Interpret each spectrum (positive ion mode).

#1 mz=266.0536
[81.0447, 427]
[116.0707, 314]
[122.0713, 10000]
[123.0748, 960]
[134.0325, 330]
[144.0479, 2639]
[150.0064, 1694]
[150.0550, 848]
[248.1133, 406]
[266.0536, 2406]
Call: [M+K]+ of C9H13N3O4; best candidate, uncertain: Deoxycytidine, N=c1ccn(C2CC(O)C(CO)O2)c(O)n1. A better scan would help confirm this. RT = 18 s.
Fragment ions: 81.0447 C4H5N2+; 122.0713 C6H8N3+; 150.0064 C4H5KN3O+; 150.0550 C8H8NO2+; 266.0536 precursor
Ranked candidates for C9H13N3O4 [M+K]+: Deoxycytidine, N=c1ccn(C2CC(O)C(CO)O2)c(O)n1 (0.55); none of these (0.45)

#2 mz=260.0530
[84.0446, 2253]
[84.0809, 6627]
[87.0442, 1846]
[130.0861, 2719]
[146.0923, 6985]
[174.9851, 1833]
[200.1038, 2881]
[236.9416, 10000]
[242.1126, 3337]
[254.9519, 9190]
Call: Ion formula probably C6H15NO8P+. This spectrum alone may not be enough to confirm it. RT = 19 s

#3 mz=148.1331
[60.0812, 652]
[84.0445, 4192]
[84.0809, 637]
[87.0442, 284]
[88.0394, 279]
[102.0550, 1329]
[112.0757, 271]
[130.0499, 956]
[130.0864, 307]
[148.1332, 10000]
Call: Ion formula probably C7H18NO2+. This spectrum alone may not be enough to confirm it. RT = 19 s

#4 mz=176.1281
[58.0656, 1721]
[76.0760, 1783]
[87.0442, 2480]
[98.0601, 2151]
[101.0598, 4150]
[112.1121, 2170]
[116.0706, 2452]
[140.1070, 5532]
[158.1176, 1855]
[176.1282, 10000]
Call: [M+H]+ of C8H17NO3; best candidate, uncertain: 5-(2-hydroxypropylamino)pentanoic acid, CC(O)CNCCCCC(=O)O. RT = 20 s.
Fragment ions: 58.0656 C3H8N+; 76.0760 C3H10NO+; 87.0442 C4H7O2+ (loss of C4H11NO); 98.0601 C5H8NO+ (loss of C3H10O2); 101.0598 C5H9O2+ (loss of C3H9NO); 112.1121 C7H14N+ (loss of CH2O2 + H2O); 116.0706 C5H10NO2+ (loss of C3H8O); 140.1070 C8H14NO+ (loss of 2 H2O); 158.1176 C8H16NO2+ (loss of H2O); 176.1282 precursor
Ranked candidates for C8H17NO3 [M+H]+: 5-(2-hydroxypropylamino)pentanoic acid, CC(O)CNCCCCC(=O)O (0.61); 5-(3-hydroxypropylamino)pentanoic acid, O=C(O)CCCCNCCCO (0.09); none of these (0.30)

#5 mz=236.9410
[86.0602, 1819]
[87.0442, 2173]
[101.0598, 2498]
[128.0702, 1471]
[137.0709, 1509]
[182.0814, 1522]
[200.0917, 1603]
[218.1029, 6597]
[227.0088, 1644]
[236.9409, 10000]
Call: Reads as inorganic or metal-containing ion. A better scan would help confirm this. RT = 21 s

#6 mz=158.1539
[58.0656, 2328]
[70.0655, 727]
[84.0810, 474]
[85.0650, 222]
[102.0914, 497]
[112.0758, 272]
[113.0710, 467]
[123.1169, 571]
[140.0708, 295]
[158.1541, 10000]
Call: [M+H]+ of C9H19NO; best candidate, uncertain: 2,2,6,6-Tetramethyl-4-piperidinol, CC1(C)CC(O)CC(C)(C)N1. RT = 22 s.
Fragment ions: 58.0656 C3H8N+; 70.0655 C4H8N+ (loss of C5H12O); 84.0810 C5H10N+ (loss of C4H10O); 85.0650 C5H9O+ (loss of C4H11N); 102.0914 C5H12NO+ (loss of C4H8); 123.1169 C9H15+ (loss of H2O + NH3); 158.1541 precursor
Ranked candidates for C9H19NO [M+H]+: 2,2,6,6-Tetramethyl-4-piperidinol, CC1(C)CC(O)CC(C)(C)N1 (0.65); none of these (0.35)

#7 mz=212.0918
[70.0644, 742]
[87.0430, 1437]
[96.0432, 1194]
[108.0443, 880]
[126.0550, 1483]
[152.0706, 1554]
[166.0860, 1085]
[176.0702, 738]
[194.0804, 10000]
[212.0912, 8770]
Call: Ion C10H14NO4+, likely [M+H]+ of C10H13NO4; structure open. RT = 23 s.
Fragment ions: 70.0644 C4H8N+; 108.0443 C6H6NO+; 126.0550 C6H8NO2+ (loss of C4H6O2); 152.0706 C8H10NO2+ (loss of C2H4O2); 166.0860 C9H12NO2+ (loss of CH2O2); 176.0702 C10H10NO2+ (loss of 2 H2O); 194.0804 C10H12NO3+ (loss of H2O); 212.0912 precursor
Ranked candidates for C10H13NO4 [M+H]+: 4-[2-formyl-5-(hydroxymethyl)pyrrol-1-yl]butanoic acid, O=Cc1ccc(CO)n1CCCC(=O)O (0.31); none of these (0.69)

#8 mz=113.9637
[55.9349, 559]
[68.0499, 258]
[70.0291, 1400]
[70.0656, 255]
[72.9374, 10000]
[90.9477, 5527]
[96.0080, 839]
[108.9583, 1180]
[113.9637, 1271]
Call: Reads as iron adduct ion (FeC2H4NO+). RT = 24 s

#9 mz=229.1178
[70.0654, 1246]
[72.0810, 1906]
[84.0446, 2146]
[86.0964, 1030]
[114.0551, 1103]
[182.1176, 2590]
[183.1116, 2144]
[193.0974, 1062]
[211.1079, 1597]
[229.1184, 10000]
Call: Ion formula probably C10H17N2O4+. RT = 25 s.
Fragment ions: 70.0654 C4H8N+; 72.0810 C4H10N+; 84.0446 C4H6NO+; 86.0964 C5H12N+; 114.0551 C5H8NO2+; 193.0974 C10H13N2O2+ (loss of 2 H2O); 211.1079 C10H15N2O3+ (loss of H2O); 229.1184 precursor

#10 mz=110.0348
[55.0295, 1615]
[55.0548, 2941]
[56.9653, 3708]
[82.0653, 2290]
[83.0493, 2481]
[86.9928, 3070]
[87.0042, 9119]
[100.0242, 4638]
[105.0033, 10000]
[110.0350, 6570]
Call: Composition C4H4N3O+; not identified further. May be an in-source fragment. Much of the strong signal is not assigned to this ion. RT = 25 s

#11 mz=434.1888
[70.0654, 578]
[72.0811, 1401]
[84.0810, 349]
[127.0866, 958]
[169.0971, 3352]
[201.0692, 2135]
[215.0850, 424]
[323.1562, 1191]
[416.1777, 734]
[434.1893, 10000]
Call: Ion C17H32N5O4S2+, likely [M+H]+ of C17H31N5O4S2; structure open. RT = 25 s.
Fragment ions: 70.0654 C4H8N+; 72.0811 C4H10N+; 84.0810 C5H10N+; 127.0866 C6H11N2O+; 169.0971 C8H13N2O2+; 323.1562 C12H27N4O2S2+; 416.1777 C17H30N5O3S2+ (loss of H2O); 434.1893 precursor

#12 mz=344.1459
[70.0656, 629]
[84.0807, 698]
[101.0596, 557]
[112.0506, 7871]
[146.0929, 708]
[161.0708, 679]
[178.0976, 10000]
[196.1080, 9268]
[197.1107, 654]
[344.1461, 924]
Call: Small ions: 161.0708 C9H9N2O+, 146.0929 C5H12N3O2+, 112.0506 C4H6N3O+, 101.0596 C5H9O2+, 84.0807 C5H10N+, 70.0656 C4H8N+. Formula candidates: C15H26N3O2S2+ (score 0.50, explains 96%); C14H22N3O7+ (score 0.11, explains 90%). RT = 25 s

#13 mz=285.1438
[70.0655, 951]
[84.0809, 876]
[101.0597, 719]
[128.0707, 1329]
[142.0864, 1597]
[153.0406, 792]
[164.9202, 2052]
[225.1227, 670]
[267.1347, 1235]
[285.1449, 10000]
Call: Ion formula probably C13H21N2O5+. A better scan would help confirm this. RT = 26 s.
Fragment ions: 70.0655 C4H8N+; 84.0809 C5H10N+; 101.0597 C5H9O2+; 128.0707 C6H10NO2+; 142.0864 C7H12NO2+; 225.1227 C11H17N2O3+ (loss of C2H4O2); 267.1347 C13H19N2O4+ (loss of H2O); 285.1449 precursor

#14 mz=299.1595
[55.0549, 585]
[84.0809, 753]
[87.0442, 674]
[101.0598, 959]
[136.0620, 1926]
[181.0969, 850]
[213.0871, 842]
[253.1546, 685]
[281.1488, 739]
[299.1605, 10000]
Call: Composition C14H23N2O5+; not identified further. A better scan would help confirm this. RT = 27 s.
Fragment ions: 55.0549 C4H7+; 84.0809 C5H10N+; 87.0442 C4H7O2+; 101.0598 C5H9O2+; 181.0969 C9H13N2O2+; 213.0871 C9H13N2O4+ (loss of C5H10O); 253.1546 C13H21N2O3+ (loss of CH2O2); 281.1488 C14H21N2O4+ (loss of H2O); 299.1605 precursor

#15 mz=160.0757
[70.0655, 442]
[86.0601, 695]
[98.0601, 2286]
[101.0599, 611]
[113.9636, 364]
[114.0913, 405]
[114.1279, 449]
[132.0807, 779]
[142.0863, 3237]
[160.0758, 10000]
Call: Composition C10H10NO+; not identified further. RT = 27 s

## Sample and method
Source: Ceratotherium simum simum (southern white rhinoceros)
Mass spectrometer: Q Exactive
Study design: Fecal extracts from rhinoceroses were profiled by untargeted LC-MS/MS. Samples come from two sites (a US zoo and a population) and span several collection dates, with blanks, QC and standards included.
Health: healthy
Method: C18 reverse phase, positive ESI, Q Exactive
Latitude and longitude as deposited: 32.88 N, 117.23 W
Extract: methanol-water (1:1)
Setting: zoo
Material: feces
Sex: female
Project: SD Zoo - Rhino fecal samples 2019
MassIVE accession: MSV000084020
